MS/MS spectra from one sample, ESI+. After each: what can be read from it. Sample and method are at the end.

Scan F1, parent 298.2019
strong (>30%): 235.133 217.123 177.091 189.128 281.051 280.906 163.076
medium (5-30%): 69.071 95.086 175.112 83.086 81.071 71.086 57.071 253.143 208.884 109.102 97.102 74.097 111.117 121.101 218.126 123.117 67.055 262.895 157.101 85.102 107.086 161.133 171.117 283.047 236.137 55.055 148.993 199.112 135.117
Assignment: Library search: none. Formula: undetermined. Low-mass fragments fit 161.133 C12H17+, 123.117 C9H15+, 121.101 C9H13+, 111.117 C8H15+, 109.102 C8H13+, 107.086 C8H11+, 97.102 C7H13+, 95.086 C7H11+, 85.102 C6H13+, 83.086 C6H11+, 81.071 C6H9+, 74.097 C4H12N+, 71.086 C5H11+, 69.071 C5H9+, 67.055 C5H7+, 57.071 C4H9+, 55.055 C4H7+. Elutes at 420 s.

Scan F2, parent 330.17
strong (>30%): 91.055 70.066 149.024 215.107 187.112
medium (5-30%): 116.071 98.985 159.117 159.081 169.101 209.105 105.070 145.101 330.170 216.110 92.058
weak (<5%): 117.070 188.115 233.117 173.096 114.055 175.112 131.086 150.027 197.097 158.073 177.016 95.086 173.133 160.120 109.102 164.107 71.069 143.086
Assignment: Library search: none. Formula: undetermined. Low-mass fragments fit 169.101 C13H13+, 159.117 C12H15+, 145.101 C11H13+, 116.071 C5H10NO2+, 105.070 C8H9+, 91.055 C7H7+, 70.066 C4H8N+. Elutes at 414 s.

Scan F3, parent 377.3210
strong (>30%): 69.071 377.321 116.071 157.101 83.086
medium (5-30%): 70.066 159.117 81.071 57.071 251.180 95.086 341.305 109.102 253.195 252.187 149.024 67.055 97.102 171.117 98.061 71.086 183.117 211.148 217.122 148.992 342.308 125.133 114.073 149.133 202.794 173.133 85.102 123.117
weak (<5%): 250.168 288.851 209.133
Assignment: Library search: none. Formula: undetermined. Low-mass fragments fit 171.117 C13H15+, 159.117 C12H15+, 157.101 C12H13+, 149.133 C11H17+, 125.133 C9H17+, 123.117 C9H15+, 116.071 C5H10NO2+, 109.102 C8H13+, 98.061 C5H8NO+, 97.102 C7H13+, 95.086 C7H11+, 85.102 C6H13+, 83.086 C6H11+, 81.071 C6H9+, 71.086 C5H11+, 70.066 C4H8N+, 69.071 C5H9+, 67.055 C5H7+, 57.071 C4H9+. Elutes at 435 s.

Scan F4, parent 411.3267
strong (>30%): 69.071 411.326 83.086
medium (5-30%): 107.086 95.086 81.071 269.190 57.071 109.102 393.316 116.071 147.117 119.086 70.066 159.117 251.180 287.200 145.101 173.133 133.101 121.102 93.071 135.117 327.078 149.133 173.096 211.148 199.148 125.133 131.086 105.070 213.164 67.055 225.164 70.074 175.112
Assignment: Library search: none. Formula: undetermined. Low-mass fragments fit 159.117 C12H15+, 149.133 C11H17+, 147.117 C11H15+, 145.101 C11H13+, 133.101 C10H13+, 131.086 C10H11+, 125.133 C9H17+, 121.102 C9H13+, 119.086 C9H11+, 116.071 C5H10NO2+, 109.102 C8H13+, 107.086 C8H11+, 105.070 C8H9+, 95.086 C7H11+, 93.071 C7H9+, 83.086 C6H11+, 81.071 C6H9+, 70.066 C4H8N+, 69.071 C5H9+, 67.055 C5H7+, 57.071 C4H9+. Elutes at 424 s.

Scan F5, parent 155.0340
strong (>30%): 137.024 127.039
medium (5-30%): 135.946 109.102 95.086 107.951 81.071 90.948 67.055 109.029 155.034 138.027 137.096
weak (<5%): 118.943 93.071 109.065 137.133 95.050 72.938 117.935 119.086 55.935 128.043 125.961 136.040
Assignment: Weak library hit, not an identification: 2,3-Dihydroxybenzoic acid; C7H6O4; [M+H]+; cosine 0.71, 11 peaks. Formula: undetermined. Low-mass fragments fit 109.029 C6H5O2+, 67.055 C5H7+. Elutes at 425 s.

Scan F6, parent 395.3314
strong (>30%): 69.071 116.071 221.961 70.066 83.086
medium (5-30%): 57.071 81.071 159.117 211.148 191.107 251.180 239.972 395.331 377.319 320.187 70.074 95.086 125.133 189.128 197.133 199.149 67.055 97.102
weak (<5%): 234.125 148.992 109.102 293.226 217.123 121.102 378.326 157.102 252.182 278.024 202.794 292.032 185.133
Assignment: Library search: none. Formula: undetermined. Low-mass fragments fit 159.117 C12H15+, 125.133 C9H17+, 116.071 C5H10NO2+, 97.102 C7H13+, 95.086 C7H11+, 83.086 C6H11+, 81.071 C6H9+, 70.066 C4H8N+, 69.071 C5H9+, 67.055 C5H7+, 57.071 C4H9+. Elutes at 435 s.

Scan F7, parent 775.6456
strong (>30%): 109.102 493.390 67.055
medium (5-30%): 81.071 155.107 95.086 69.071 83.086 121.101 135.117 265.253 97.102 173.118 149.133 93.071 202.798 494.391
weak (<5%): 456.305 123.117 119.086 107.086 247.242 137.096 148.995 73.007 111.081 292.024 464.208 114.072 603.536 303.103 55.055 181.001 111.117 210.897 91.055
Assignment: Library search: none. Formula: undetermined. Low-mass fragments fit 149.133 C11H17+, 121.101 C9H13+, 109.102 C8H13+, 97.102 C7H13+, 95.086 C7H11+, 93.071 C7H9+, 83.086 C6H11+, 81.071 C6H9+, 69.071 C5H9+, 67.055 C5H7+. Elutes at 420 s.

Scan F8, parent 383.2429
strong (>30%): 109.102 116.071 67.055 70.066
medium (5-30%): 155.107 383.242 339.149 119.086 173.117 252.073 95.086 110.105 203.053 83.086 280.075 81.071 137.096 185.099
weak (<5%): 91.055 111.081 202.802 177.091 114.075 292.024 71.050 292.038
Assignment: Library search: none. Formula: undetermined. Low-mass fragments fit 119.086 C9H11+, 116.071 C5H10NO2+, 109.102 C8H13+, 95.086 C7H11+, 83.086 C6H11+, 81.071 C6H9+, 70.066 C4H8N+, 67.055 C5H7+. Elutes at 438 s.

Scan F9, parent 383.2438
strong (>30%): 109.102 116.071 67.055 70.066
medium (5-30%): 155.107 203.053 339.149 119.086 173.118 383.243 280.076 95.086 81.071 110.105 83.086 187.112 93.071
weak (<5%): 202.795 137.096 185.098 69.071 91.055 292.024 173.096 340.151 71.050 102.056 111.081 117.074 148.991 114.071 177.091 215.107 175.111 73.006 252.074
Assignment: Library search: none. Formula: undetermined. Low-mass fragments fit 119.086 C9H11+, 116.071 C5H10NO2+, 109.102 C8H13+, 95.086 C7H11+, 93.071 C7H9+, 83.086 C6H11+, 81.071 C6H9+, 70.066 C4H8N+, 67.055 C5H7+. Elutes at 417 s.

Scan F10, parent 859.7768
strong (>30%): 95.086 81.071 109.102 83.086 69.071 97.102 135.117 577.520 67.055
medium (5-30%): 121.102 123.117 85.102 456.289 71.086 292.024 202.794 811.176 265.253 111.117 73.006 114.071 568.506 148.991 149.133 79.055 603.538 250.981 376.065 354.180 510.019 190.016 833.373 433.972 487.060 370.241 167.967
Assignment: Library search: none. Formula: undetermined. Low-mass fragments fit 149.133 C11H17+, 123.117 C9H15+, 121.102 C9H13+, 111.117 C8H15+, 109.102 C8H13+, 97.102 C7H13+, 95.086 C7H11+, 85.102 C6H13+, 83.086 C6H11+, 81.071 C6H9+, 79.055 C6H7+, 71.086 C5H11+, 69.071 C5H9+, 67.055 C5H7+. Elutes at 414 s.

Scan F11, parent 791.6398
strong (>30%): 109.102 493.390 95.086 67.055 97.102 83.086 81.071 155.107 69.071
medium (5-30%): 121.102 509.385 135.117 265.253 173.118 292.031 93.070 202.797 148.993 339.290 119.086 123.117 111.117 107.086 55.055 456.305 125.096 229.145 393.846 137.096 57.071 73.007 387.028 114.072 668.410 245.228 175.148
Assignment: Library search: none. Formula: undetermined. Low-mass fragments fit 125.096 C8H13O+, 123.117 C9H15+, 121.102 C9H13+, 119.086 C9H11+, 111.117 C8H15+, 109.102 C8H13+, 107.086 C8H11+, 97.102 C7H13+, 95.086 C7H11+, 93.070 C7H9+, 83.086 C6H11+, 81.071 C6H9+, 69.071 C5H9+, 67.055 C5H7+, 57.071 C4H9+, 55.055 C4H7+. Elutes at 437 s.

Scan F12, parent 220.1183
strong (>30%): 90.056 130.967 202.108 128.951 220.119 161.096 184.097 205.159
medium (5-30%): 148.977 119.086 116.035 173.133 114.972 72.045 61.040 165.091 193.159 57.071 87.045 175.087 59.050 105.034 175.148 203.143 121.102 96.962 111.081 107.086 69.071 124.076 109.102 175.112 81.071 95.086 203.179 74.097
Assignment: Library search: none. Formula: undetermined. Low-mass fragments fit 116.035 C4H6NO3+, 111.081 C7H11O+, 90.056 C3H8NO2+, 87.045 C4H7O2+, 81.071 C6H9+, 74.097 C4H12N+, 72.045 C3H6NO+, 69.071 C5H9+, 59.050 C3H7O+, 57.071 C4H9+. Elutes at 456 s.

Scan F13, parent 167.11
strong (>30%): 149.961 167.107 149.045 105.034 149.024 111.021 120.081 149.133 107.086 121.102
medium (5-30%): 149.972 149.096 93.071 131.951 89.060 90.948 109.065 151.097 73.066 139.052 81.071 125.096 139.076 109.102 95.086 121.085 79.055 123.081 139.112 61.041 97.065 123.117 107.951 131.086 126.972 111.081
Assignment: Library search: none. Formula: undetermined. Elutes at 452 s.

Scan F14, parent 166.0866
strong (>30%): 120.081
medium (5-30%): 149.045 105.034 149.024 121.084 166.087 111.021 121.102 107.086 73.066 149.133 149.096
weak (<5%): 93.070 131.049 109.065 81.071 149.060 95.086 109.102 139.076 69.034 125.096 59.050 79.055 61.041 139.052 123.081 139.112 83.050 87.045
Assignment: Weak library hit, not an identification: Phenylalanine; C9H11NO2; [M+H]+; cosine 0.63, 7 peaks. Formula: undetermined. Low-mass fragments fit 120.081 C8H10N+, 107.086 C8H11+, 73.066 C4H9O+. Elutes at 426 s.

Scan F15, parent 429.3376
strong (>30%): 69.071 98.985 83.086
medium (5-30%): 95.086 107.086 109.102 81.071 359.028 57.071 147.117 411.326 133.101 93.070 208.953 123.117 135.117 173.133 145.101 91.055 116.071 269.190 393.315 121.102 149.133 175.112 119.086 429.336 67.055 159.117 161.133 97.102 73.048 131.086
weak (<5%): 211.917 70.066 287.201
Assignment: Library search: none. Formula: undetermined. Low-mass fragments fit 161.133 C12H17+, 159.117 C12H15+, 149.133 C11H17+, 147.117 C11H15+, 145.101 C11H13+, 133.101 C10H13+, 131.086 C10H11+, 123.117 C9H15+, 121.102 C9H13+, 119.086 C9H11+, 116.071 C5H10NO2+, 109.102 C8H13+, 107.086 C8H11+, 97.102 C7H13+, 95.086 C7H11+, 93.070 C7H9+, 91.055 C7H7+, 83.086 C6H11+, 81.071 C6H9+, 69.071 C5H9+, 67.055 C5H7+, 57.071 C4H9+. Elutes at 408 s.

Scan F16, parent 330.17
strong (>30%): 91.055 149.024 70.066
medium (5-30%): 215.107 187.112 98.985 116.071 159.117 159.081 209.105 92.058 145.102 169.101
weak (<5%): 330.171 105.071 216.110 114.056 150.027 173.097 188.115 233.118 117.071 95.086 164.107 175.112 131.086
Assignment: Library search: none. Formula: undetermined. Low-mass fragments fit 169.101 C13H13+, 159.117 C12H15+, 145.102 C11H13+, 116.071 C5H10NO2+, 91.055 C7H7+, 70.066 C4H8N+. Elutes at 455 s.

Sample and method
Species: Aspergillus aculeatus
Instrument: Q Exactive
Study: FAC-MS A terreus
